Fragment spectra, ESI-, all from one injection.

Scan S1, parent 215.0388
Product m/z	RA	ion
61.9885	4.9
79.9574	97.8
80.9653	4.7	HO3S- loss of C9H10O
122.8942	18.1
125.0244	5.1	C6H5O3- loss of C3H6OS
144.0092	6.5
186.8976	21.6
215.0389	100.0	C9H11O4S- precursor
What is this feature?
Likely formula C9H12O4S ([M-H]-, ion C9H11O4S-). The spectrum may be mixed. RT = 3.1 min CE 30.

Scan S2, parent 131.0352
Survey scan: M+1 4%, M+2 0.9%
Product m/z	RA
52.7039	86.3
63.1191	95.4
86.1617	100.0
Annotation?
The ion is C5H7O4-. A better scan would help confirm this. Much of the strong signal is not assigned to this ion. RT = 3.2 min CE 30.

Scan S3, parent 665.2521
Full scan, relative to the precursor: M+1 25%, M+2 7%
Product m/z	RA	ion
71.0140	26.7	C3H3O2-
73.0297	34.9	C3H5O2-
83.0139	27.2	C4H3O2-
97.0294	22.5	C5H5O2-
101.0245	49.6	C4H5O3-
117.0557	22.5	C5H9O3-
125.0251	8.6	C6H5O3-
143.0349	11.7	C6H7O4-
159.0669	24.1	C7H11O4-
161.0456	100.0	C6H9O5-
337.1515	30.6	C14H25O9-
457.1933	11.5	C18H33O13-
499.2064	26.5
541.2151	9.3	C22H37O15- loss of C3H8O5
Identity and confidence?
Likely formula C24H44O18 ([M+HCOO]-, ion C25H45O20-). RT = 3.3 min CE 30.

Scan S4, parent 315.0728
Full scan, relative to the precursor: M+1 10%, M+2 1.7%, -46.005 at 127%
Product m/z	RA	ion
68.0610	15.3
68.0651	12.0
87.0089	9.8	C3H3O3-
87.0448	8.4	C4H7O2-
88.0403	8.8
96.9697	10.4
125.0242	8.8	C6H5O3- loss of C7H10O6
130.0873	14.0
139.0403	20.2	C7H7O3- loss of C6H8O6
151.0404	8.2	C8H7O3- loss of C5H8O6
167.0352	9.0	C8H7O4- loss of C5H8O5
184.0728	7.8
239.0562	7.6	C11H11O6- loss of C2H4O3
269.0668	100.0	C12H13O7- loss of CH2O2
What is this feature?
Ion formula probably C13H15O9-. RT = 3.4 min CE 30.

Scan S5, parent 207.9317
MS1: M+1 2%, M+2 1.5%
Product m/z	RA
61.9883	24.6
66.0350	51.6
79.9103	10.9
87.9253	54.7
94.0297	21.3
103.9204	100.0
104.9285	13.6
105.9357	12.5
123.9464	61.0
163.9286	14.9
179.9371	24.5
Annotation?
Likely inorganic or metal-containing ion. RT = 3.6 min CE 30.

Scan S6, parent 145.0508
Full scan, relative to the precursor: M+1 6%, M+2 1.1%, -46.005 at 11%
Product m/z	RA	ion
70.6239	12.6
83.0503	81.6	C5H7O- loss of CH2O3
84.6048	12.8
101.0605	100.0	C5H9O2- loss of CO2
108.7936	11.5
145.0507	35.7	C6H9O4- precursor
Which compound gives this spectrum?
The ion is C6H9O4-. RT = 3.9 min CE 30.

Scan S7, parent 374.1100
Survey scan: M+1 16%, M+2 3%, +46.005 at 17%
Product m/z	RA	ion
59.0139	83.4	C2H3O2-
61.9883	11.5
69.0131	7.4
69.0164	6.1
87.0087	16.7	C3H3O3-
94.0298	7.6	C5H4NO-
96.0457	4.5	C5H6NO-
115.0038	10.0	C4H3O4-
138.0562	14.4	C7H8NO2-
150.0558	33.1	C8H8NO2-
272.0775	100.0	C11H14NO7- loss of C4H6O3
272.1045	7.3
314.0878	26.5	C13H16NO8- loss of C2H4O2
What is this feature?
Ion formula probably C15H20NO10-. RT = 4.0 min CE 30.

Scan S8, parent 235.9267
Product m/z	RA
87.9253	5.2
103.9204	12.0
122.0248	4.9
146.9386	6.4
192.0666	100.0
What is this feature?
Likely inorganic or metal-containing ion. The spectrum may be mixed. RT = 4.0 min CE 30.

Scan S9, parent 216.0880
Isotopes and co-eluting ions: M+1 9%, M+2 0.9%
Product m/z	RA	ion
86.0611	11.3	C4H8NO- from *NC(=O)CCC
87.0451	67.6	C4H7O2- loss of C5H7NO3
102.0560	76.7	C4H8NO2- loss of C5H6O3
128.0353	100.0	C5H6NO3- loss of C4H8O2
128.1082	23.9	C7H14NO- loss of C2O4
146.0459	15.1	C5H8NO4- from *NC(CCC(=O)O)C(=O)O
154.0876	6.1	C8H12NO2- loss of CH2O3
172.0979	45.6	C8H14NO3- loss of CO2
198.0773	30.8	C9H12NO4- loss of H2O
216.0878	71.5	C9H14NO5- precursor
What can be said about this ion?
Likely 2-(butanoylamino)pentanedioic acid, CCCC(=O)NC(CCC(=O)O)C(=O)O (C9H15NO5, [M-H]-). RT = 4.0 min CE 30.
Ranked candidates for C9H15NO5 [M-H]-: 2-(butanoylamino)pentanedioic acid, CCCC(=O)NC(CCC(=O)O)C(=O)O (0.72) | 2-(2-methylpropanoylamino)pentanedioic acid, CC(C)C(=O)NC(CCC(=O)O)C(=O)O (in silico) (0.05) | something else (0.23)

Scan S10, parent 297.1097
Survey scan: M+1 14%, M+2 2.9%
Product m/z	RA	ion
108.0455	15.4	C6H6NO- loss of C7H11NO5
151.0513	100.0	C7H7N2O2- loss of C6H10O4
211.0723	7.3	C9H11N2O4- loss of C4H6O2
297.1095	47.9	C13H17N2O6- precursor
Annotation?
Ion formula probably C13H17N2O6-. RT = 4.2 min CE 30.

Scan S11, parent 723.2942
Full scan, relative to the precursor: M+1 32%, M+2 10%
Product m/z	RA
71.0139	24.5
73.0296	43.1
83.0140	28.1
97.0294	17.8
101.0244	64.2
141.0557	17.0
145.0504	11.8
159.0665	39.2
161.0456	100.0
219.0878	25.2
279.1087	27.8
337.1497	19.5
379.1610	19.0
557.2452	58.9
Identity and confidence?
Candidate ion formulas, none certain: C39H48O11P- (score 0.17, explains 100%); C29H47N4O17- (score 0.17, explains 100%). RT = 4.3 min CE 30.

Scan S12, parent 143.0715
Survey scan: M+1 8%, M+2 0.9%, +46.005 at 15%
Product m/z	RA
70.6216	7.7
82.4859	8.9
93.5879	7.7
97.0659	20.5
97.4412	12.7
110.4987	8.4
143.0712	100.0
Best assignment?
The ion is C7H11O3-. A better scan would help confirm this. RT = 4.3 min CE 30.

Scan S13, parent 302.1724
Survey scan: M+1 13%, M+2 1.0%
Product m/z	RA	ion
116.0716	72.2	C5H10NO2- loss of C8H14N2O3
126.0562	3.6	C6H8NO2- loss of C7H16N2O3
127.0877	3.6	C6H11N2O- loss of C7H13NO4
171.1503	23.4	C9H19N2O- loss of C4H5NO4
185.0926	7.0	C8H13N2O3- loss of C5H11NO2
228.1714	18.6	C11H22N3O2- loss of C2H2O3
272.1616	14.5	C12H22N3O4- loss of CH2O
302.1720	100.0	C13H24N3O5- precursor
What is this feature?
[M-H]- of C13H25N3O5; a weak lead is Ser-Val-Val, CC(C)C(NC(=O)C(NC(=O)C(N)CO)C(C)C)C(=O)O or something close to it. RT = 4.3 min CE 30.
Ranked candidates for C13H25N3O5 [M-H]-: Ser-Val-Val, CC(C)C(NC(=O)C(NC(=O)C(N)CO)C(C)C)C(=O)O (0.69) | something else (0.31)

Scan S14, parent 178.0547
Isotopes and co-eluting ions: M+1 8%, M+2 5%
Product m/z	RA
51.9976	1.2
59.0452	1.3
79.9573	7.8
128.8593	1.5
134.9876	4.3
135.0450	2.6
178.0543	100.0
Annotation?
Tentatively Cyclamate, O=S(=O)(O)NC1CCCCC1 (C6H13NO3S, [M-H]-). RT = 4.4 min CE 30.

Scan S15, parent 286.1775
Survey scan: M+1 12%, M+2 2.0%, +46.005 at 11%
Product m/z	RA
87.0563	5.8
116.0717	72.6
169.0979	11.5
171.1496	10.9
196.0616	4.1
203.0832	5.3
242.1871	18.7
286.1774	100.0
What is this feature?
Candidate ion formulas, none certain: C13H24N3O4- (score 0.87, explains 66%). Top candidate: [M-H]- of C13H25N3O4. Assuming C13H24N3O4-: fragment formulas: 242.1871 C12H24N3O2-, 171.1496 C9H19N2O-, 169.0979 C8H13N2O2-, 116.0717 C5H10NO2-, 87.0563 C3H7N2O-. Mass differences fit CO2 to 242.1871. RT = 4.5 min CE 30.

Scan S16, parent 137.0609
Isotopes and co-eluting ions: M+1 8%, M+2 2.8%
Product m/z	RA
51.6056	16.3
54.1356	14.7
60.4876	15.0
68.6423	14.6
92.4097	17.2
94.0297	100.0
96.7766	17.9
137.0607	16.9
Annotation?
The ion is C8H9O2-. A better scan would help confirm this. Much of the strong signal is not assigned to this ion. RT = 4.7 min CE 30.

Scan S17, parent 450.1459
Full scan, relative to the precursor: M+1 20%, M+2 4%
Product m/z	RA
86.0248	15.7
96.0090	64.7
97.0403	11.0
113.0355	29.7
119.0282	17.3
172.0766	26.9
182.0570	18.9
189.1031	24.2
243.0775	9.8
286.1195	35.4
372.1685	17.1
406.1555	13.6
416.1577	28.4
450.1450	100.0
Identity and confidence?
Mass differences fit H2S to 416.1577, CO2 to 406.1555. RT = 4.8 min CE 30.

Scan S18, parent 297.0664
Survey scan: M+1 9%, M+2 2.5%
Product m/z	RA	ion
135.0311	100.0	C5H3N4O- loss of C6H10O3S
229.1556	6.1
297.0661	52.4	C11H13N4O4S- precursor
What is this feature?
[M-H]- of C11H14N4O4S; probably 5'-Methylthioinosine, CSCC1OC(n2cnc3c(=O)[nH]cnc32)C(O)C1O or a near isomer. RT = 4.8 min CE 30.

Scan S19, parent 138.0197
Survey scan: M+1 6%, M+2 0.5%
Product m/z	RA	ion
66.0349	31.4	C4H4N- loss of C2O3
69.0947	4.7
94.0297	100.0	C5H4NO- loss of CO2
What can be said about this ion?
Tentatively 3-hydroxypicolinic acid, O=C(O)c1ncccc1O (C6H5NO3, [M-H]-). RT = 4.9 min CE 30.
Ranked candidates for C6H5NO3 [M-H]-: 3-hydroxypicolinic acid, O=C(O)c1ncccc1O (0.53) | 2-oxo-1H-pyridine-3-carboxylic acid, O=C(O)c1ccc[nH]c1=O (0.09) | 6-hydroxynicotinate, O=C(O)c1ccc(=O)[nH]c1 (0.06) | something else (0.32)

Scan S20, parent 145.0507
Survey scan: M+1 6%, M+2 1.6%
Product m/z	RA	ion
61.3695	7.5
67.2072	8.1
83.0503	9.1	C5H7O- loss of CH2O3
101.0607	100.0	C5H9O2- loss of CO2
145.0506	34.8	C6H9O4- precursor
Identity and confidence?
The ion is C6H9O4-. Class: Fatty Acyls. RT = 4.9 min CE 30.

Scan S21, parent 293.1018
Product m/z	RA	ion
127.0512	19.4	C5H7N2O2- loss of C6H6N4O2
128.0352	85.0	C5H6NO3- loss of C6H7N5O
134.0471	100.0	C5H4N5- loss of C6H9NO4
147.0450	9.4
160.0266	10.2
164.0717	41.6
217.0483	9.3	C8H5N6O2- loss of C3H8O2
217.0830	4.6
251.1409	5.0
257.0935	8.1
275.1038	17.1
What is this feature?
Likely formula C11H14N6O4 ([M-H]-, ion C11H13N6O4-). A better scan would help confirm this. The spectrum may be mixed. RT = 5.2 min CE 30.
Ranked candidates for C11H14N6O4 [M-H]-: COC(=O)C(NC(=O)Nc1ncnc2nc[nH]c12)C(C)O (in silico) (0.20) | something else (0.80)

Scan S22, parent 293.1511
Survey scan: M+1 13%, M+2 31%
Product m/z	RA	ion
58.0299	10.4	C2H4NO-
112.0764	2.3	C6H10NO- loss of C9H11NO3
121.0293	10.0	C7H5O2- loss of C8H16N2O2
127.0513	3.5	C5H7N2O2- loss of C10H14O2
128.0354	15.7	C5H6NO3- loss of C10H15NO
129.1033	9.6	C6H13N2O- loss of C9H8O3
134.0472	17.4
147.0451	2.3	C9H7O2- loss of C6H14N2O2
164.0716	7.5	C9H10NO2- loss of C6H11NO2
164.1086	3.3	C10H14NO- loss of C5H7NO3
171.1138	7.4	C8H15N2O2- loss of C7H6O2
251.1400	17.2	C13H19N2O3- loss of C2H2O
275.1036	3.7
293.1507	100.0	C15H21N2O4- precursor
Identity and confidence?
Likely formula C15H22N2O4 ([M-H]-, ion C15H21N2O4-). RT = 5.2 min CE 30.
Ranked candidates for C15H22N2O4 [M-H]-: CC(=O)NCCCCNC(=O)CCc1ccc(O)c(O)c1 (in silico) (0.15) | something else (0.85)

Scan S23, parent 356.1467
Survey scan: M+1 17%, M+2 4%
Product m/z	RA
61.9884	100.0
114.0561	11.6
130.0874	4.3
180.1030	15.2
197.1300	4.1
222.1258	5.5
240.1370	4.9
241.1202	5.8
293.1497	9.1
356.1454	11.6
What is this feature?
Candidate ion formulas, none certain: C15H22N3O7- (score 0.86, explains 97%). Assuming C15H22N3O7-: peaks explained: 241.1202 C11H17N2O4-, 197.1300 C10H17N2O2-, 180.1030 C10H14NO2-, 130.0874 C6H12NO2-, 114.0561 C5H8NO2-. RT = 5.2 min CE 30.

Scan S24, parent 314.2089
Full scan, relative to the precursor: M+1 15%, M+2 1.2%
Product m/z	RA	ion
114.0558	13.4	C5H8NO2-
115.0874	4.0	C5H11N2O- loss of C10H17NO3
116.0716	69.2	C5H10NO2- loss of C10H18N2O2
169.1340	3.9	C9H17N2O- loss of C6H11NO3
171.1503	14.8	C9H19N2O- loss of C6H9NO3
197.1298	9.0	C10H17N2O2- loss of C5H11NO2
270.2187	18.1	C14H28N3O2- loss of CO2
314.2082	100.0	C15H28N3O4- precursor
Which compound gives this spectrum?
[M-H]- of C15H29N3O4; a weak lead is CC(C)C(N)C(=O)NC(C(=O)NC(C(=O)O)C(C)C)C(C)C or something close to it. Class: Polypeptides. RT = 5.3 min CE 30.
Ranked candidates for C15H29N3O4 [M-H]-: CC(C)C(N)C(=O)NC(C(=O)NC(C(=O)O)C(C)C)C(C)C (0.70) | something else (0.30)

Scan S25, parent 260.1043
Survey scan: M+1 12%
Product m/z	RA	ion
68.9652	5.8
68.9688	5.5
73.0407	38.6	C2H5N2O- loss of C11H9NO2
74.0247	35.8	C2H4NO2- loss of C11H10N2O
85.0406	6.2	C3H5N2O- loss of C10H9NO2
87.0564	18.0	C3H7N2O- loss of C10H7NO2
91.0552	10.9	C7H7- loss of C6H7N3O3
113.0352	5.6	C4H5N2O2- loss of C9H9NO
114.0557	15.9	C5H8NO2- loss of C8H6N2O
116.0504	9.5	C8H6N- loss of C5H8N2O3
131.0460	70.6	C4H7N2O3- loss of C9H7N
203.0828	18.5	C11H11N2O2- loss of C2H3NO
216.1139	14.2	C12H14N3O- loss of CO2
260.1038	100.0	C13H14N3O3- precursor
Identity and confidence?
[M-H]- of C13H15N3O3; probably Glycyl-tryptophan, NCC(=O)NC(Cc1c[nH]c2ccccc12)C(=O)O or a near isomer. RT = 5.4 min CE 30.
Ranked candidates for C13H15N3O3 [M-H]-: Glycyl-tryptophan, NCC(=O)NC(Cc1c[nH]c2ccccc12)C(=O)O (0.73) | something else (0.27)

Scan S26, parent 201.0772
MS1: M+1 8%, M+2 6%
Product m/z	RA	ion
59.0137	13.7	C2H3O2- loss of C7H10O3
83.0501	23.2	C5H7O- loss of C4H6O4
99.0086	69.5	C4H3O3- loss of C5H10O2
100.9537	5.7
113.0971	9.8	C7H13O- loss of C2O4
117.1496	4.5
121.0662	5.1	C8H9O- loss of CH4O4
139.0762	76.4	C8H11O2- loss of CH2O3
144.9431	5.9
157.0871	19.4	C8H13O3- loss of CO2
163.9270	4.3
165.0552	9.5	C9H9O3- loss of 2 H2O
183.0658	45.3	C9H11O4- loss of H2O
201.0766	100.0	C9H13O5- precursor
What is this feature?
Tentatively 4-oxononanedioic acid, O=C(O)CCCCC(=O)CCC(=O)O (C9H14O5, [M-H]-). Class: Keto acids and derivatives. RT = 5.4 min CE 30.
Ranked candidates for C9H14O5 [M-H]-: 4-oxononanedioic acid, O=C(O)CCCCC(=O)CCC(=O)O (0.67) | something else (0.33)

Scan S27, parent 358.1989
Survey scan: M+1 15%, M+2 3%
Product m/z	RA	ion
100.0399	5.0	C4H6NO2-
116.0713	6.3	C5H10NO2-
126.0556	5.5	C6H8NO2-
130.0872	52.6	C6H12NO2-
145.0612	5.5	C5H9N2O3-
166.0871	26.0	C9H12NO2- loss of C7H16N2O4
183.1130	4.9	C9H15N2O2- loss of C7H13NO4
185.1661	10.7	C10H21N2O- loss of C6H7NO5
209.0926	5.9	C10H13N2O3- loss of C6H15NO3
227.1035	6.9	C10H15N2O4- loss of C6H13NO2
229.1545	4.8
296.1958	6.5
340.1876	12.1	C16H26N3O5- loss of H2O
358.1972	100.0	C16H28N3O6- precursor
What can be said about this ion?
[M-H]- of C16H29N3O6; a weak lead is Glu-Val-Leu, CC(C)CC(NC(=O)C(NC(=O)C(N)CCC(=O)O)C(C)C)C(=O)O or something close to it. RT = 5.5 min CE 30.
Ranked candidates for C16H29N3O6 [M-H]-: Glu-Val-Leu, CC(C)CC(NC(=O)C(NC(=O)C(N)CCC(=O)O)C(C)C)C(=O)O (0.10) | Glu-Val-Ile, CCC(C)C(NC(=O)C(NC(=O)C(N)CCC(=O)O)C(C)C)C(=O)O (0.08) | something else (0.82)

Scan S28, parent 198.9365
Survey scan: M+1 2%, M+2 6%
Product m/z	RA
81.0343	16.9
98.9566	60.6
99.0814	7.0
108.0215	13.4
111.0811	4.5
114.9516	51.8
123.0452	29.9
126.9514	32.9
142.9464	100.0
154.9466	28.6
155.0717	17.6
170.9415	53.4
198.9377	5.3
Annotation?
Likely inorganic or metal-containing ion. RT = 5.6 min CE 30.

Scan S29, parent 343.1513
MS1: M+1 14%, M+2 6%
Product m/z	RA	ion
59.0138	64.6	C2H3O2-
71.0137	14.6	C3H3O2-
89.0243	16.9	C3H5O3-
101.0241	10.0	C4H5O3-
179.1187	3.8	C10H15N2O- loss of C5H8O6
193.0623	2.9	C9H9N2O3- loss of C6H14O4
209.1296	7.5	C11H17N2O2- loss of C4H6O5
221.1300	3.8	C12H17N2O2- loss of C3H6O5
237.1252	4.6	C12H17N2O3- loss of C3H6O4
299.1611	19.6	C14H23N2O5- loss of CO2
343.1509	100.0	C15H23N2O7- precursor
Identity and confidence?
Ion formula probably C15H23N2O7-. RT = 5.9 min CE 30.

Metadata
Acquired on: Thermo Scientific Q Exactive Plus
